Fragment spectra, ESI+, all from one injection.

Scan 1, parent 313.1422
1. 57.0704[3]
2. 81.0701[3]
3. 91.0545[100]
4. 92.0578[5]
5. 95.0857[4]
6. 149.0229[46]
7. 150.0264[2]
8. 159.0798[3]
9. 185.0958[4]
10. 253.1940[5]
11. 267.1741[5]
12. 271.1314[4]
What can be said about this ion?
[M+H]+ of C19H20O4; a weak lead is Benzyl butyl phthalate, CCCCOC(=O)c1ccccc1C(=O)OCc1ccccc1 or something close to it. Estimated probability 0.52. Observed at 9.2 min.
Peaks: 91.0545 C7H7+; 149.0229 C8H5O3+
Possible structures for C19H20O4 [M+H]+ (probability): Benzyl butyl phthalate, CCCCOC(=O)c1ccccc1C(=O)OCc1ccccc1 52%; other 48%

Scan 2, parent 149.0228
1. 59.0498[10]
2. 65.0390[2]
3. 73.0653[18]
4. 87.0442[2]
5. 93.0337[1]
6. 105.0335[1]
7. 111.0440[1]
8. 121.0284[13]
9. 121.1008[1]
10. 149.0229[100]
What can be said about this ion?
Ion formula C8H5O3+; adduct and structure open. Observed at 9.1 min.

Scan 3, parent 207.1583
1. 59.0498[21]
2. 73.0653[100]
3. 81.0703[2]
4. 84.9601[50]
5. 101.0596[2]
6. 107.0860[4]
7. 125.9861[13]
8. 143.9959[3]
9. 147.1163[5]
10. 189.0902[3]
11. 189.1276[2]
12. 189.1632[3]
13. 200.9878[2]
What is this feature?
C10H23O4+; most likely C10H22O4 as [M+H]+. No structure assigned. This scan alone may not settle the call. Estimated probability 0.89. Observed at 9.0 min.
Peaks: 59.0498 C3H7O+; 73.0653 C4H9O+
Possible structures for C10H22O4 [M+H]+ (probability): COCC(C)OCC(C)OCC(C)O 39%; 2-[2-(2-methoxypropoxy)propoxy]propan-1-ol, COC(C)COC(C)COC(C)CO 9%; 2-[1-(1-methoxypropan-2-yloxy)propan-2-yloxy]propan-1-ol, COCC(C)OCC(C)OC(C)CO 3%; 1-[1-(2-methoxypropoxy)propan-2-yloxy]propan-2-ol, COC(C)COCC(C)OCC(C)O 3%; other 46%

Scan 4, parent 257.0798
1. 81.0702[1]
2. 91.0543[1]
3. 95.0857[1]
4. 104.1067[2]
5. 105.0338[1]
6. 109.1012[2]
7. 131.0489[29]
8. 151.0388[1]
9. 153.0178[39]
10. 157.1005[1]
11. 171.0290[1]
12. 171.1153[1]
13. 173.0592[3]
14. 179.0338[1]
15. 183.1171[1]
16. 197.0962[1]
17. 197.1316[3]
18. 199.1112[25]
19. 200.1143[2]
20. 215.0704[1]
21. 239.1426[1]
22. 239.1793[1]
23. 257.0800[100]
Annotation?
[M+H]+ of C15H12O4; best candidate, uncertain: Pinocembrin, O=C1CC(c2ccccc2)Oc2cc(O)cc(O)c21. Estimated probability 0.62. Observed at 9.1 min.
Peaks: 131.0489 C9H7O+; 153.0178 C7H5O4+; 173.0592 C11H9O2+; 257.0800 C15H13O4+ (precursor)
Possible structures for C15H12O4 [M+H]+ (probability): Pinocembrin, O=C1CC(c2ccccc2)Oc2cc(O)cc(O)c21 62%; Pinocembrin chalcone, O=C(C=Cc1ccccc1)c1c(O)cc(O)cc1O 8%; other 30%

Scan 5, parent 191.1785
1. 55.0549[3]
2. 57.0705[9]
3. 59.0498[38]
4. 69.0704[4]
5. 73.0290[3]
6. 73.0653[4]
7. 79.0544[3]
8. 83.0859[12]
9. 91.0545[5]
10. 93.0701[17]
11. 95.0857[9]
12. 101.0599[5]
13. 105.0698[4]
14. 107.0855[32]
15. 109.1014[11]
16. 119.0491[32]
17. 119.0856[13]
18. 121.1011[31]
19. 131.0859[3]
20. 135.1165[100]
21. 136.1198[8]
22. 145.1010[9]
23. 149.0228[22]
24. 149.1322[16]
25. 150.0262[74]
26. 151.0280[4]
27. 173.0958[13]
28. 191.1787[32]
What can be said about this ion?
Ion formula probably C14H23+. This scan alone may not settle the call. Estimated probability 0.78. Observed at 9.0 min.
Peaks: 57.0705 C4H9+; 69.0704 C5H9+; 83.0859 C6H11+; 91.0545 C7H7+; 93.0701 C7H9+; 95.0857 C7H11+; 105.0698 C8H9+; 107.0855 C8H11+; 109.1014 C8H13+; 119.0856 C9H11+; 121.1011 C9H13+; 135.1165 C10H15+; 149.1322 C11H17+; 191.1787 C14H23+ (precursor)

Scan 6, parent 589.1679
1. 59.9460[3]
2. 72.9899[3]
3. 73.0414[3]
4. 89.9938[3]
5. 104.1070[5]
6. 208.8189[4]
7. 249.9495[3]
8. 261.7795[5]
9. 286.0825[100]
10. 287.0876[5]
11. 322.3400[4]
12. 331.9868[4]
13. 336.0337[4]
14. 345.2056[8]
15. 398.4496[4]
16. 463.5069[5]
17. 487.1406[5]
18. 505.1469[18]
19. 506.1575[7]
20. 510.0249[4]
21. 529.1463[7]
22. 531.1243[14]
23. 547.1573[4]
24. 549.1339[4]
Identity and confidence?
Ion formula probably C32H29O11+. This ion alone may not settle the call. Estimated probability 0.79. Observed at 9.1 min.
Peaks: 286.0825 C16H14O5+•; 487.1406 C28H23O8+; 505.1469 C28H25O9+; 547.1573 C30H27O10+

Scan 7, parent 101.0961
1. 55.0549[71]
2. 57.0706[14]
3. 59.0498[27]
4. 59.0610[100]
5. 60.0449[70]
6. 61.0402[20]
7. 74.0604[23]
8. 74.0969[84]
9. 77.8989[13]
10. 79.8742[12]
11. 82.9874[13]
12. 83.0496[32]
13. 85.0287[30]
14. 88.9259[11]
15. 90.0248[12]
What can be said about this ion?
C6H13O+; most likely C6H12O as [M+H]+. No structure assigned. Some main peaks are unassigned, so the spectrum may be mixed. Observed at 9.2 min.

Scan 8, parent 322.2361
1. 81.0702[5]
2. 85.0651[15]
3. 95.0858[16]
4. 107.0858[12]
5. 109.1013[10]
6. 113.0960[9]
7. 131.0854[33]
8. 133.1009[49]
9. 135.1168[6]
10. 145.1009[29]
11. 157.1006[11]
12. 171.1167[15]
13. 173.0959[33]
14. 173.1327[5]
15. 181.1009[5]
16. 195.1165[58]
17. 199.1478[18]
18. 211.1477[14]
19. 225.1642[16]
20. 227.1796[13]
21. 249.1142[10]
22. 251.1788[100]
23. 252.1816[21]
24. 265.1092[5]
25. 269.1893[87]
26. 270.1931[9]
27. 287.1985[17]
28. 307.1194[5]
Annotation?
C19H32NO3+; most likely C19H28O3 as [M+NH4]+. No structure assigned. Estimated probability 0.78. Observed at 9.1 min.
Peaks: 81.0702 C6H9+; 85.0651 C5H9O+; 95.0858 C7H11+; 107.0858 C8H11+; 109.1013 C8H13+; 113.0960 C7H13O+; 131.0854 C10H11+; 133.1009 C10H13+; 135.1168 C10H15+; 145.1009 C11H13+; 157.1006 C12H13+; 171.1167 C13H15+; 173.0959 C12H13O+; 173.1327 C13H17+; 211.1477 C16H19+; 225.1642 C17H21+; 227.1796 C17H23+; 251.1788 C19H23+; 269.1893 C19H25O+
Possible structures for C19H28O3 [M+NH4]+ (probability): 7a hydroxy dhea, CC12CCC3C(C(O)C=C4CC(O)CCC43C)C1CCC2=O 35%; CC12CCC3C(CC=C4C(O)CCCC43CO)C1CCC2=O 6%; CC12CCC3C(CC(O)C4=CCCCC43CO)C1CCC2=O 5%; CC12CC(O)C3C(CC=C4CC(O)CCC43C)C1CCC2=O 4%; other 50%

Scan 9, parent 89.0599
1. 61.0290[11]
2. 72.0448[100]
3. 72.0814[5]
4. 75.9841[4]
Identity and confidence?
Ion formula probably C4H9O2+. Possibly formed in the source. Some main peaks are unassigned, so the spectrum may be mixed. Observed at 9.1 min.

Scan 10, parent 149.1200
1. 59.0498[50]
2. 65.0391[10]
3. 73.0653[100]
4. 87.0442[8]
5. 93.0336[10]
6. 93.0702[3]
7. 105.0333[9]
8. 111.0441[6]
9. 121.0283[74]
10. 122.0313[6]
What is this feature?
Unassigned. Observed at 9.1 min.

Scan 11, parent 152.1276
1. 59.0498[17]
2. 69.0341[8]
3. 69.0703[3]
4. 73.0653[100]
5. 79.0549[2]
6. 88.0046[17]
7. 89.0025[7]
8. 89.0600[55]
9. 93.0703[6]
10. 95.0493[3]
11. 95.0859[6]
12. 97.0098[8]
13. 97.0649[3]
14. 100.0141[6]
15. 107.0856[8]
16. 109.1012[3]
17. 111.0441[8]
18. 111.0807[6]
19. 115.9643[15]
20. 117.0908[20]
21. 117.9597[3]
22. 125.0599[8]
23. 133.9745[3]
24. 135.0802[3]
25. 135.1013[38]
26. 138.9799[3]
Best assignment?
[M+NH4]+ of C6H14O3, probably 2-(2-Ethoxyethoxy)ethanol, CCOCCOCCO. Estimated probability 0.76. Observed at 9.1 min.
Peaks: 59.0498 C3H7O+; 69.0341 C4H5O+; 73.0653 C4H9O+ (piece *CCOCC); 89.0600 C4H9O2+; 117.0908 C6H13O2+; 135.1013 C6H15O3+
Possible structures for C6H14O3 [M+NH4]+ (probability): 2-(2-Ethoxyethoxy)ethanol, CCOCCOCCO 76%; other 24%

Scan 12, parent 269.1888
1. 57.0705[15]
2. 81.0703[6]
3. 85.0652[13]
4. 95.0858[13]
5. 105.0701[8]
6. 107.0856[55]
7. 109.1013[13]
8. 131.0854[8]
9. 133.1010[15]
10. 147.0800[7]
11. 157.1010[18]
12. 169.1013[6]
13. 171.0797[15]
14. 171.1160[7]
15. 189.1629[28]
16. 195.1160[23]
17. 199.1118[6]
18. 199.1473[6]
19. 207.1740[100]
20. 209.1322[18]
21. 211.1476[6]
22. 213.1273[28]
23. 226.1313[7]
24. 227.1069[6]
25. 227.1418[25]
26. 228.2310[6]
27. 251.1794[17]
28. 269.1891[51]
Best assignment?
Ion formula C19H25O+; adduct and structure open. Estimated probability 1.00. Observed at 9.2 min.
Peaks: 57.0705 C4H9+; 81.0703 C6H9+; 85.0652 C5H9O+; 95.0858 C7H11+; 105.0701 C8H9+; 107.0856 C8H11+; 109.1013 C8H13+; 131.0854 C10H11+; 133.1010 C10H13+; 147.0800 C10H11O+; 157.1010 C12H13+; 169.1013 C13H13+; 171.0797 C12H11O+; 171.1160 C13H15+; 189.1629 C14H21+; 195.1160 C15H15+; 199.1118 C14H15O+; 199.1473 C15H19+; 209.1322 C16H17+; 211.1476 C16H19+; 213.1273 C15H17O+; 227.1418 C16H19O+; 251.1794 C19H23+; 269.1891 C19H25O+ (precursor)
Possible structures (probability): androst-5-ene-3,17-dione, CC12CCC3C(CC=C4CC(=O)CCC43C)C1CCC2=O as [M+H-H2O]+ 11%; CC12CCC3C(=CC=C4C=CCCC43C)C1CCC2=O as [M+H]+ 6%; other 83%

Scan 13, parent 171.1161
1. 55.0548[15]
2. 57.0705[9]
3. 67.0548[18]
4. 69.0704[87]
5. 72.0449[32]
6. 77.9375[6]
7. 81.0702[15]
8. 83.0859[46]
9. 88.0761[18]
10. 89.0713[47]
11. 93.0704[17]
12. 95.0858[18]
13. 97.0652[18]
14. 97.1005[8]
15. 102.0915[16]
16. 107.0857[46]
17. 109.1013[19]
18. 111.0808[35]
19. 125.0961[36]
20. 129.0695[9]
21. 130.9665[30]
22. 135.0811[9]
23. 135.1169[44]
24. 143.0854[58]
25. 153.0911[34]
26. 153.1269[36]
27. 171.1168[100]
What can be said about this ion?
Ion formula probably C13H15+. Possibly formed in the source. Observed at 9.0 min.

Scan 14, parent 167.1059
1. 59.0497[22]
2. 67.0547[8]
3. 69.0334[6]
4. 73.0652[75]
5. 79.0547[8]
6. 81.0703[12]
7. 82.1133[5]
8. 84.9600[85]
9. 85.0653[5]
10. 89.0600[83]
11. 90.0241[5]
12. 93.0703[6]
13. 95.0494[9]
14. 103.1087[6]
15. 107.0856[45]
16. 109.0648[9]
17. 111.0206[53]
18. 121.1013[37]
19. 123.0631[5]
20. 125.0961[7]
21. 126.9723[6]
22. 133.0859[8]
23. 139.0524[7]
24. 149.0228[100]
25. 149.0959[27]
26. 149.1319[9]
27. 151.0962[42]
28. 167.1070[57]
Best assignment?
Ion formula probably C10H15O2+. Estimated probability 0.90. Observed at 9.2 min.
Peaks: 59.0497 C3H7O+; 67.0547 C5H7+; 69.0334 C4H5O+; 73.0652 C4H9O+; 79.0547 C6H7+; 81.0703 C6H9+; 85.0653 C5H9O+; 93.0703 C7H9+; 95.0494 C6H7O+; 107.0856 C8H11+; 109.0648 C7H9O+; 121.1013 C9H13+; 125.0961 C8H13O+; 149.0959 C10H13O+; 167.1070 C10H15O2+ (precursor)

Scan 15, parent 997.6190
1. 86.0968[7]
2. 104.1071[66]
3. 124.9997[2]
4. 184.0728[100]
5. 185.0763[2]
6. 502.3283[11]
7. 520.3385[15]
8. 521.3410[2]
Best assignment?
Fragments with one fitting formula: 104.1071 C5H14NO+, 86.0968 C5H12N+. Commonly read as 104.1071 (choline), though other structures fit. Observed at 9.1 min.

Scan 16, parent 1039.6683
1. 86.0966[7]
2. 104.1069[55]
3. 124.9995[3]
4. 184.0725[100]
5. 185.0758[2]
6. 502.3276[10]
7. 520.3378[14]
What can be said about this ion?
Ion formula probably C52H101N2O14P2+. Estimated probability 0.84. Observed at 9.1 min.
Peaks: 86.0966 C5H12N+; 104.1069 C5H14NO+; 184.0725 C5H15NO4P+; 502.3276 C26H49NO6P+

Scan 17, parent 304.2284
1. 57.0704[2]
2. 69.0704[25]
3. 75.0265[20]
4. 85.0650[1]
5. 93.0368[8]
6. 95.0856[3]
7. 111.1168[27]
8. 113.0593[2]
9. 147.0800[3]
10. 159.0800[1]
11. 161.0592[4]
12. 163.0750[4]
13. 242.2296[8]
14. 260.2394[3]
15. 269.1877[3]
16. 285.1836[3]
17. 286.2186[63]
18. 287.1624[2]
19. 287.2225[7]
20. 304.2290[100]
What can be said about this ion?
Losses from the precursor: H2O to 286.2186. Fragments with one fitting formula: 111.1168 C8H15+, 69.0704 C5H9+. Ranked ion formulas (unconfirmed): C16H34NO2S+ (80% of fragment height). Observed at 9.2 min.

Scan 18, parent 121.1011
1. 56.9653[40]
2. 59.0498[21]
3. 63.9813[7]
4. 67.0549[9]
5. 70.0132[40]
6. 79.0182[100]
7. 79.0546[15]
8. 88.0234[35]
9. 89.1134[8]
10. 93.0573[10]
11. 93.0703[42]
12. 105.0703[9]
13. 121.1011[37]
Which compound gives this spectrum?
Ion formula probably C9H13+. This ion alone may not settle the call. Some main peaks are unassigned, so the spectrum may be mixed. Observed at 9.1 min.

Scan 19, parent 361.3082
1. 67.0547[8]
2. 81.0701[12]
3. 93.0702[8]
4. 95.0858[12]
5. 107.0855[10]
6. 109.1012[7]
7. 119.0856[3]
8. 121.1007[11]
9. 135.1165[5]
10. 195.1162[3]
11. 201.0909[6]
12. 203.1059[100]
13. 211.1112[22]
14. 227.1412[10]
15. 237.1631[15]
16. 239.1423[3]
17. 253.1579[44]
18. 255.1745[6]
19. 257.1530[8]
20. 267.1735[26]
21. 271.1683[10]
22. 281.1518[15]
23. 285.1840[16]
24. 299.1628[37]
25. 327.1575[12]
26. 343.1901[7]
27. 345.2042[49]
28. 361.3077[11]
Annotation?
Ion formula probably C24H41O2+. This scan alone may not settle the call. Some main peaks are unassigned, so the spectrum may be mixed. Observed at 9.2 min.

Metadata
Listed for the study as a whole: Bacteria, Fungi
Mass spectrometer: Q Exactive Plus
Material: building material coupon swab
Setting: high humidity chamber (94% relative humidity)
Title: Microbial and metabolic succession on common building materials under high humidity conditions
Keywords: metabolomics, built environment
MassIVE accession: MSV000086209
